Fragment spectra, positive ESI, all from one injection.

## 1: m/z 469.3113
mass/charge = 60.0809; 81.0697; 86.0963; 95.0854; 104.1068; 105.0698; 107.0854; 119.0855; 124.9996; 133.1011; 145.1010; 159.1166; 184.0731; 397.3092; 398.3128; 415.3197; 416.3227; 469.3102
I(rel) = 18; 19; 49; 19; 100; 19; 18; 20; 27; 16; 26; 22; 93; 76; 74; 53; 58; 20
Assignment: Composition C22H47NO7P+; not identified further. Likely class: Glycerophospholipids. What was isolated is the M+1 isotope of that ion. tR 7.0 min.

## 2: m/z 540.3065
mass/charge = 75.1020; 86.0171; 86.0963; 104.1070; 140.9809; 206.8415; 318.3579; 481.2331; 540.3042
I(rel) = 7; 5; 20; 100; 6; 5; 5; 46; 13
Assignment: C26H48NNaO7P+; most likely C26H48NO7P as [M+Na]+. No structure assigned. tR 7.1 min.
Annotated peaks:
- 86.0963 = C5H12N+
- 104.1070 = C5H14NO+
- 481.2331 = C23H39NaO7P+
- 540.3042 = precursor

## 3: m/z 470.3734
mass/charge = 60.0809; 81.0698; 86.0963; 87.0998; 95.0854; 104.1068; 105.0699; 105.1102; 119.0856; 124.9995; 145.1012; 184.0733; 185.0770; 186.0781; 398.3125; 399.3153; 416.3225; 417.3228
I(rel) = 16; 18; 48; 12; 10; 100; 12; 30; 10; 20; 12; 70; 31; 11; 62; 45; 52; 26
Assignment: By mass alone: 145.1012 C11H13+, 119.0856 C9H11+, 105.0699 C8H9+, 104.1068 C5H14NO+, 95.0854 C7H11+, 86.0963 C5H12N+, 81.0698 C6H9+, 60.0809 C3H10N+. Possible markers: 104.1068 (choline). tR 7.0 min.

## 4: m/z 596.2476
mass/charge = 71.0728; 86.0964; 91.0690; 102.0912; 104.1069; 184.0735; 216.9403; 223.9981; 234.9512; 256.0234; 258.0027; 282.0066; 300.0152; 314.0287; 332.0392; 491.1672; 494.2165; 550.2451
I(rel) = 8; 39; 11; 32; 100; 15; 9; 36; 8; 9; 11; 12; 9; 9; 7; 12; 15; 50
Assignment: By mass alone: 104.1069 C5H14NO+, 102.0912 C5H12NO+, 86.0964 C5H12N+. Possible markers: 104.1069 (choline). tR 7.1 min.

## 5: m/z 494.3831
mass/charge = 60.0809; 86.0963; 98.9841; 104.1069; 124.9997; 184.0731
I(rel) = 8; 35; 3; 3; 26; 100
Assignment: By mass alone: 86.0963 C5H12N+, 60.0809 C3H10N+. tR 7.0 min.

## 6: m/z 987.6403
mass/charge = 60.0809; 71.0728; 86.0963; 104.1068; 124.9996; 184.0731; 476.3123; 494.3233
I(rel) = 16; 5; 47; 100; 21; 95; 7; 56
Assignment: Tentative composition C48H97N2O14P2+. Likely class: Glycerophospholipids. tR 7.1 min.
Annotated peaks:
- 60.0809 = C3H10N+
- 86.0963 = C5H12N+
- 104.1068 = C5H14NO+
- 124.9996 = C2H6O4P+
- 184.0731 = C5H15NO4P+
- 476.3123 = C24H47NO6P+
- 494.3233 = C24H49NO7P+

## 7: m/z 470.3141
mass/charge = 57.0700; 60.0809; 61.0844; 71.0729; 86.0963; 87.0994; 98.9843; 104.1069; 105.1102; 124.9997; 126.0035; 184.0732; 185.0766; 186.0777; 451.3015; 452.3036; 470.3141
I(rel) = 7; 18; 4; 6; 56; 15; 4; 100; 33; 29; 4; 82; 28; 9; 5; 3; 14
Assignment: Tentative composition C22H47NO7P+. Likely class: Glycerophospholipids. What was isolated is the M+2 isotope of that ion. tR 6.9 min.

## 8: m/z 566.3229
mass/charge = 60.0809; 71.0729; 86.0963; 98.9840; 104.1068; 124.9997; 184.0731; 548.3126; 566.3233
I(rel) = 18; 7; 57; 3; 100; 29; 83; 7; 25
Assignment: C28H50NNaO7P+; most likely C28H50NO7P as [M+Na]+. No structure assigned. Likely class: Glycerophospholipids. tR 7.0 min.
Annotated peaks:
- 60.0809 = C3H10N+
- 86.0963 = C5H12N+
- 104.1068 = C5H14NO+
- 548.3126 = C28H48NNaO6P+
- 566.3233 = precursor

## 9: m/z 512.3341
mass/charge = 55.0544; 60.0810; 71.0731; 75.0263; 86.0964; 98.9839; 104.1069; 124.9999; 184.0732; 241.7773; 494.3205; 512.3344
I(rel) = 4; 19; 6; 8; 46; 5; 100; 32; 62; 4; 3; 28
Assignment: A weak lead: LPC 16:0;O, C24H50NO8P, [M+H]+. tR 7.1 min.
Annotated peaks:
- 60.0810 = C3H10N+
- 86.0964 = C5H12N+
- 98.9839 = H4O4P+
- 104.1069 = C5H14NO+
- 124.9999 = C2H6O4P+
- 184.0732 = C5H15NO4P+
- 512.3344 = precursor

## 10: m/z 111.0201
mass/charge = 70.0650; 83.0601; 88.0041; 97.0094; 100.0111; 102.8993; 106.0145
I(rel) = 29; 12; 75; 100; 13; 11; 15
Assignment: Unknown. tR 7.1 min.

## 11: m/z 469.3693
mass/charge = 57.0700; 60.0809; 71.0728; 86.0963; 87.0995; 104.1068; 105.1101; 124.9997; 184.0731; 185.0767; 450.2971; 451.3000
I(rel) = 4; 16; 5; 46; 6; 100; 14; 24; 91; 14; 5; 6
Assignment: By mass alone: 104.1068 C5H14NO+, 86.0963 C5H12N+, 60.0809 C3H10N+. Possible markers: 104.1068 (choline). tR 7.0 min.

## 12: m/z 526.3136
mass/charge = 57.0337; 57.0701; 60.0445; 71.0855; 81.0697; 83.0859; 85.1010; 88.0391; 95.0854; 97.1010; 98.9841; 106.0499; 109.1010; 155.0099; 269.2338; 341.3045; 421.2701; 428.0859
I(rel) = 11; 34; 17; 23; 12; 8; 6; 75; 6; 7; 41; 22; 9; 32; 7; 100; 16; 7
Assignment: A weak lead: LPS 18:0, C24H48NO9P, [M+H]+. tR 7.1 min.
Annotated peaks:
- 57.0337 = C3H5O+
- 57.0701 = C4H9+
- 60.0445 = C2H6NO+
- 71.0855 = C5H11+
- 81.0697 = C6H9+
- 83.0859 = C6H11+
- 85.1010 = C6H13+
- 88.0391 = C3H6NO2+
- 95.0854 = C7H11+
- 97.1010 = C7H13+
- 98.9841 = H4O4P+
- 106.0499 = C3H8NO3+
- 109.1010 = C8H13+
- 155.0099 = C3H8O5P+
- 341.3045 = C21H41O3+
- 421.2701 = C21H42O6P+

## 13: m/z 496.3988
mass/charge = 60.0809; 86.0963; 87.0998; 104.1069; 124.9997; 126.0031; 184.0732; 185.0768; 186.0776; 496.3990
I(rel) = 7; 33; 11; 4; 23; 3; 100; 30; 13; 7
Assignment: By mass alone: 86.0963 C5H12N+, 60.0809 C3H10N+. tR 7.0 min.

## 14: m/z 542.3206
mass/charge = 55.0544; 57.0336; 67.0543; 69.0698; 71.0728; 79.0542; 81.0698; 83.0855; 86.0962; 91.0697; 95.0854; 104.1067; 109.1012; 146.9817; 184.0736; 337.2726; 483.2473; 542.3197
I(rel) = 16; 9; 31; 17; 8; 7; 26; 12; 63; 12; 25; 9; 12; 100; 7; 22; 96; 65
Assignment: Probably LPC 18:2, C26H50NO7P, as [M+Na]+. tR 7.2 min.
Annotated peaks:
- 55.0544 = C4H7+
- 57.0336 = C3H5O+
- 67.0543 = C5H7+
- 69.0698 = C5H9+
- 79.0542 = C6H7+
- 81.0698 = C6H9+
- 83.0855 = C6H11+
- 86.0962 = C5H12N+
- 95.0854 = C7H11+
- 104.1067 = C5H14NO+
- 109.1012 = C8H13+
- 146.9817 = C2H5NaO4P+
- 337.2726 = C21H37O3+
- 483.2473 = C23H41NaO7P+
- 542.3197 = precursor

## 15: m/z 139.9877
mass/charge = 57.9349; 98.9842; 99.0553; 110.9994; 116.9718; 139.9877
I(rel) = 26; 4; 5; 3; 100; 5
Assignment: Reads as inorganic or metal-containing ion. tR 7.0 min.

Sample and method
Source: Mus musculus
Mass spectrometer: Q Exactive
Extract: 70% methanol
Material: liver
Genotype: Baat knockout
Title: BAAT knockout mouse metabolome
